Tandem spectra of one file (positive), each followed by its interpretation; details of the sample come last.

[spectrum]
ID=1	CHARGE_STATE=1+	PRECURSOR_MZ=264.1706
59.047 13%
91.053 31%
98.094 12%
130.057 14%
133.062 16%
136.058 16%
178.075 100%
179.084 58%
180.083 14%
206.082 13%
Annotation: No formula scored well. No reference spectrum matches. It comes off at 1.6 min.

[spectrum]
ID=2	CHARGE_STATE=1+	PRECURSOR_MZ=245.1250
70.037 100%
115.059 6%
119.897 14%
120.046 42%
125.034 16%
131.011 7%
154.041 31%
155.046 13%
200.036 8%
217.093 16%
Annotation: Ion formula probably C14H17N2O2+. This scan alone may not settle the call. Some main peaks are unassigned, so the spectrum may be mixed. It comes off at 1.3 min.

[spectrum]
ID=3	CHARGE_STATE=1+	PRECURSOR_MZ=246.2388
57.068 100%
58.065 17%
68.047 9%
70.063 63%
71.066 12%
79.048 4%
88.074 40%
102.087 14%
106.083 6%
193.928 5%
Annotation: By mass alone: 88.074 C4H10NO+, 57.068 C4H9+. No formula scored well. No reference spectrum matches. It comes off at 1.7 min.

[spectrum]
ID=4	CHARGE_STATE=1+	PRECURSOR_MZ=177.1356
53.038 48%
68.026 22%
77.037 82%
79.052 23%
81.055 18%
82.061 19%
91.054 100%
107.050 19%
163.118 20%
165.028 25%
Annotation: No formula scored well. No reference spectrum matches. It comes off at 1.6 min.

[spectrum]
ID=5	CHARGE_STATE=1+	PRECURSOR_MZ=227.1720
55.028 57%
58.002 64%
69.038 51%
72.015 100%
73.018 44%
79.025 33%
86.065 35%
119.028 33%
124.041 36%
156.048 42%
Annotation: Ion formula probably C12H23N2O2+. This scan alone may not settle the call. Some main peaks are unassigned, so the spectrum may be mixed. It comes off at 1.5 min.

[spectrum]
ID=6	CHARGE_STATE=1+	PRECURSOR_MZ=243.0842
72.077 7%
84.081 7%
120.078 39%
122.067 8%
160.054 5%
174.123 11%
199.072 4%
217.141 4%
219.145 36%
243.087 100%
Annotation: Ion formula C12H11N4O2+; adduct and structure open. This scan alone may not settle the call. It comes off at 1.3 min.

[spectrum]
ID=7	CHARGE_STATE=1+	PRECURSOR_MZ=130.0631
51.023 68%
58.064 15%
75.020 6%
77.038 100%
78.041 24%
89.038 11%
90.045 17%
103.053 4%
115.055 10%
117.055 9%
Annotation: By mass alone: 51.023 C4H3+. No formula scored well. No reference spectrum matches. It comes off at 1.5 min.

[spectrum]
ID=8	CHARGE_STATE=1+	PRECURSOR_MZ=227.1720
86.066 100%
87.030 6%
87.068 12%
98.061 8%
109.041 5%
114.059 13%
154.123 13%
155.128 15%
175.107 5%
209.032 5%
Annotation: Ion formula probably C12H23N2O2+. This scan alone may not settle the call. Some main peaks are unassigned, so the spectrum may be mixed. It comes off at 1.5 min.

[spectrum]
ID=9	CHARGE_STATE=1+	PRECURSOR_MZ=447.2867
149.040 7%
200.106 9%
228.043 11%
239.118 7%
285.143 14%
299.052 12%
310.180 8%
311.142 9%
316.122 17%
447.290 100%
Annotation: Ion formula probably C21H44NaO8+. Another ion of the same compound would help confirm this. It comes off at 1.7 min.

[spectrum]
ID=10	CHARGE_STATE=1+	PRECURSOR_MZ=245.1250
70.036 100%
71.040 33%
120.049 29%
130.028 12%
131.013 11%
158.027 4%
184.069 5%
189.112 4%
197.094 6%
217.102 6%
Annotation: Ion formula probably C14H17N2O2+. This scan alone may not settle the call. Some main peaks are unassigned, so the spectrum may be mixed. It comes off at 1.3 min.

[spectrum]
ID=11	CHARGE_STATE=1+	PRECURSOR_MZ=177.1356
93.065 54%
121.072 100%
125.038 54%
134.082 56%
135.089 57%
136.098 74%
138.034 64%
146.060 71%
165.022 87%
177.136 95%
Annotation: Mass differences fit C3H6 to 135.089, C4H8 to 121.072. No formula scored well. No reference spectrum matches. It comes off at 1.6 min.

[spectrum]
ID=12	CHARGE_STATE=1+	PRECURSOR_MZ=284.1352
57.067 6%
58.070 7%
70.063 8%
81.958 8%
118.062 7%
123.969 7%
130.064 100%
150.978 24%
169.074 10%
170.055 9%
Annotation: cyclo(L-Trp-L-Pro), O=C1NC(Cc2c[nH]c3ccccc23)C(=O)N2CCCC12 or a close isomer (C16H17N3O2, [M+H]+). Class: Carboxylic acids and derivatives. This scan alone may not settle the call. It comes off at 1.4 min.
Possible structures for C16H17N3O2 [M+H]+ (probability): cyclo(L-Trp-L-Pro), O=C1NC(Cc2c[nH]c3ccccc23)C(=O)N2CCCC12 (0.90); something else (0.10)
Peak assignments: m/z 70.063 C4H8N+; m/z 118.062 C3H8N3O2+ (C13H10 lost); m/z 130.064 C9H8N+ (C7H10N2O2 lost); m/z 169.074 C11H9N2+ (C5H9NO2 lost)

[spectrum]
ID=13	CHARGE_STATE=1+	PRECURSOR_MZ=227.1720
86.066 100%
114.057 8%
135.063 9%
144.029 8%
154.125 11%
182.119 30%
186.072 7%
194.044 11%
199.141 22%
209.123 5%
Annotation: Ion formula probably C12H23N2O2+. This scan alone may not settle the call. It comes off at 1.5 min.

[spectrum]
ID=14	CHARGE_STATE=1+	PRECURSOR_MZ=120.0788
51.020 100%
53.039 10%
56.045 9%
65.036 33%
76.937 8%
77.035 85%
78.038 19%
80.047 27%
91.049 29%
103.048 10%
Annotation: By mass alone: 53.039 C4H5+. No formula scored well. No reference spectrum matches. It comes off at 1.5 min.

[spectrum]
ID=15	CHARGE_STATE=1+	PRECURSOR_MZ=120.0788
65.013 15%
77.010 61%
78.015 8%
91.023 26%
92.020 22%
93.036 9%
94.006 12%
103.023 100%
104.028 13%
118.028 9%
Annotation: Ion formula probably C6H11NNa+. Another ion of the same compound would help confirm this. Some main peaks are unassigned, so the spectrum may be mixed. It comes off at 1.4 min.

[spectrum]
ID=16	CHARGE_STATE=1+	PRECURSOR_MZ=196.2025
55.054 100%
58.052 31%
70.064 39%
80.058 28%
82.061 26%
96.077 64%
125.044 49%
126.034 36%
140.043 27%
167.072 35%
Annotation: No formula scored well. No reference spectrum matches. It comes off at 1.6 min.

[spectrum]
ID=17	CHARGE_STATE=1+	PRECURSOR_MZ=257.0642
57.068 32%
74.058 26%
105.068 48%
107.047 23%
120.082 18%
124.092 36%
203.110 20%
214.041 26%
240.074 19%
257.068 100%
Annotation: By mass alone: 74.058 C3H8NO+. No formula scored well. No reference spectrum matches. It comes off at 1.7 min.

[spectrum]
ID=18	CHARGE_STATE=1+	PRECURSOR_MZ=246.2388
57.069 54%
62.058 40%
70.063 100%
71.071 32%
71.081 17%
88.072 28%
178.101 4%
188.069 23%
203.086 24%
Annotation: No formula scored well. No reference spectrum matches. It comes off at 1.7 min.

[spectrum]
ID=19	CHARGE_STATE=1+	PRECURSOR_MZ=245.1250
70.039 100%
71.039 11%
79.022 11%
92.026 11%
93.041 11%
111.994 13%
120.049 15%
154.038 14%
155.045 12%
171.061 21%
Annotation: Ion formula probably C14H17N2O2+. This scan alone may not settle the call. Some main peaks are unassigned, so the spectrum may be mixed. It comes off at 1.3 min.

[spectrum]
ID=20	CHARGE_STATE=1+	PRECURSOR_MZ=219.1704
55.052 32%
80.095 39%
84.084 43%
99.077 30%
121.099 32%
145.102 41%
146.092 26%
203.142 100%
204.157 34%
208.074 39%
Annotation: By mass alone: 55.052 C4H7+. No formula scored well. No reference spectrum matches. It comes off at 1.8 min.

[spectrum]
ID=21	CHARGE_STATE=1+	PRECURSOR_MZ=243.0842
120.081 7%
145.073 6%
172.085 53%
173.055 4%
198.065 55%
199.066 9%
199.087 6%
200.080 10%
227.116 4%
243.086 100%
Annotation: Likely lumichrome, Cc1cc2nc3[nH]c(=O)[nH]c(=O)c3nc2cc1C (C12H10N4O2, [M+H]+). Class: Pteridines and derivatives. It comes off at 1.3 min.
Possible structures for C12H10N4O2 [M+H]+ (probability): lumichrome, Cc1cc2nc3[nH]c(=O)[nH]c(=O)c3nc2cc1C (0.90); something else (0.10)
Peak assignments: m/z 172.085 C10H10N3+ (C2HNO2 lost); m/z 198.065 C11H8N3O+ (CH3NO lost); m/z 200.080 C11H10N3O+ (HNCO lost); m/z 243.086 C12H11N4O2+ precursor

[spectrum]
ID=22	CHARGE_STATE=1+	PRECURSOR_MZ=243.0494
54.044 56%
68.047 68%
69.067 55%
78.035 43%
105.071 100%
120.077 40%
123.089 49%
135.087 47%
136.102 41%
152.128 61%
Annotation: Ion formula probably C14H8N2NaO+. Another ion of the same compound would help confirm this. Some main peaks are unassigned, so the spectrum may be mixed. It comes off at 1.6 min.

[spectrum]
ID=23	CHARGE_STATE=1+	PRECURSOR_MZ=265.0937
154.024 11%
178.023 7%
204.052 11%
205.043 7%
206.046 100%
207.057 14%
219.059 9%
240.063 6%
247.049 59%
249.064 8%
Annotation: [M+H]+ of C16H12N2O2; best candidate, uncertain: Perlolyrine, OCc1ccc(-c2nccc3c2[nH]c2ccccc23)o1. This scan alone may not settle the call. It comes off at 1.3 min.
Possible structures for C16H12N2O2 [M+H]+ (probability): Perlolyrine, OCc1ccc(-c2nccc3c2[nH]c2ccccc23)o1 (0.59); something else (0.41)
Peak assignments: m/z 207.057 C13H7N2O+ (C3H6O lost); m/z 249.064 C15H9N2O2+ (CH4 lost)

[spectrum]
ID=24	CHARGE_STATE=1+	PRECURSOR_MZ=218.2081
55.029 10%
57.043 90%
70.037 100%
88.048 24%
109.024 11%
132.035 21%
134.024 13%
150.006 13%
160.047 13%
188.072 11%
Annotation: No formula scored well. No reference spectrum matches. It comes off at 1.4 min.

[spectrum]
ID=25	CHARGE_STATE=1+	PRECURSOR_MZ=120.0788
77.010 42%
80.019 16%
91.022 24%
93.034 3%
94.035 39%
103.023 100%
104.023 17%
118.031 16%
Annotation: Ion formula probably C6H11NNa+. Another ion of the same compound would help confirm this. It comes off at 1.4 min.

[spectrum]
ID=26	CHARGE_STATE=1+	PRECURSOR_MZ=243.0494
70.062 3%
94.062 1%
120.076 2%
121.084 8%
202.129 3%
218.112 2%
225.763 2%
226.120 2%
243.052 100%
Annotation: Ion formula probably C14H8N2NaO+. Another ion of the same compound would help confirm this. It comes off at 1.6 min.

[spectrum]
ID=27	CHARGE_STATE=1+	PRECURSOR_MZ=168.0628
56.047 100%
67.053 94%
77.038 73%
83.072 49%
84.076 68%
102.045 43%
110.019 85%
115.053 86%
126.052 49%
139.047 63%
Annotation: Ion formula probably C6H11NNaO3+. This scan alone may not settle the call. It comes off at 1.6 min.

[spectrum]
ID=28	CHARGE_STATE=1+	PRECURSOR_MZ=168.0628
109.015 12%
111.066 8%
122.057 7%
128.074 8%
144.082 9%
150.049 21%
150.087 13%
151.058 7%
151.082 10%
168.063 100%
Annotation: Ion formula probably C6H11NNaO3+. This scan alone may not settle the call. It comes off at 1.6 min.

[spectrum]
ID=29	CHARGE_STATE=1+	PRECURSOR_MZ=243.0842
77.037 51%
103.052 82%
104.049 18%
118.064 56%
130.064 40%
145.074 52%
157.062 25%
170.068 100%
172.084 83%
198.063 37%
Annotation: [M+H]+ of C12H10N4O2; best candidate, uncertain: lumichrome, Cc1cc2nc3[nH]c(=O)[nH]c(=O)c3nc2cc1C. It comes off at 1.3 min.
Possible structures for C12H10N4O2 [M+H]+ (probability): lumichrome, Cc1cc2nc3[nH]c(=O)[nH]c(=O)c3nc2cc1C (0.63); 8,9-dimethyl-1H-pyrimido[5,4-c]cinnoline-2,4-dione, Cc1cc2nnc3c(=O)[nH]c(=O)[nH]c3c2cc1C (0.08); Cc1cc2nc3[nH]c(=O)c(=O)[nH]c3nc2cc1C (0.05); 6,9-dimethyl-1H-benzo[g]pteridine-2,4-dione, Cc1ccc(C)c2nc3c(=O)[nH]c(=O)[nH]c3nc12 (0.05); something else (0.19)
Peak assignments: m/z 77.037 C6H5+ (C6H6N4O2 lost); m/z 103.052 C8H7+ (C4H4N4O2 lost); m/z 104.049 C7H6N+ (C5H5N3O2 lost); m/z 118.064 C8H8N+ (C4H3N3O2 lost); m/z 130.064 C9H8N+ (C3H3N3O2 lost)

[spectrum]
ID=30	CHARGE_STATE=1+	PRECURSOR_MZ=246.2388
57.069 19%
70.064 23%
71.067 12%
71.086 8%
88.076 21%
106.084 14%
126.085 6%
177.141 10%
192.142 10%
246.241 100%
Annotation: No formula scored well. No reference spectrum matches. It comes off at 1.7 min.

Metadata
Organism: Antarctic bacteria
Mass spectrometer: Agilent QTOF
Run details: medium: YES; treatment: sodium nitroprusside (SNP)
Title: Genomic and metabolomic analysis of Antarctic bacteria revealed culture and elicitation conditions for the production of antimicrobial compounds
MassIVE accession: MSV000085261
